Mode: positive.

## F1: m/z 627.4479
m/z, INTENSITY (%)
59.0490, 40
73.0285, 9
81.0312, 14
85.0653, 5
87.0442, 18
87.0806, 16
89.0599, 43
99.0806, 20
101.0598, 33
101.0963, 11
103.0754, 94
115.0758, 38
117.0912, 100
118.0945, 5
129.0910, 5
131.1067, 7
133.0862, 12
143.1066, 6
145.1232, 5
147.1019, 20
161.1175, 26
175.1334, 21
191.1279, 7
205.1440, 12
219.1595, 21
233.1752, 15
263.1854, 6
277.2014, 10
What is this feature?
Candidate ion formulas, none certain: C35H63O9+ 0.21. Fragments with one fitting formula: 161.1175 C8H17O3+, 147.1019 C7H15O3+, 143.1066 C8H15O2+, 133.0862 C6H13O3+, 131.1067 C7H15O2+, 129.0910 C7H13O2+, 117.0912 C6H13O2+, 115.0758 C6H11O2+, 103.0754 C5H11O2+, 101.0963 C6H13O+, 101.0598 C5H9O2+, 99.0806 C6H11O+, 89.0599 C4H9O2+, 87.0806 C5H11O+, 87.0442 C4H7O2+, 85.0653 C5H9O+, 73.0285 C3H5O2+, 59.0490 C3H7O+. Possible markers: 89.0599 (polyethylene glycol unit). It comes off at 28.3 min.

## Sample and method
Sample origin: Streptomyces
Mass spectrometer: maXis
Preparation in this study: Cultures grown in DMBgly, KsB, MM9 or R4 media; extracts analysed by LC-MS/MS on a maXis qTOF.
Study design: Paired omics dataset of Pseudomonas, Streptomyces and Nocardia strains grown in different media, with medium controls and blanks. Metabolites were profiled by LC-MS for molecular networking.
Strain: SW4
Medium: R4
Data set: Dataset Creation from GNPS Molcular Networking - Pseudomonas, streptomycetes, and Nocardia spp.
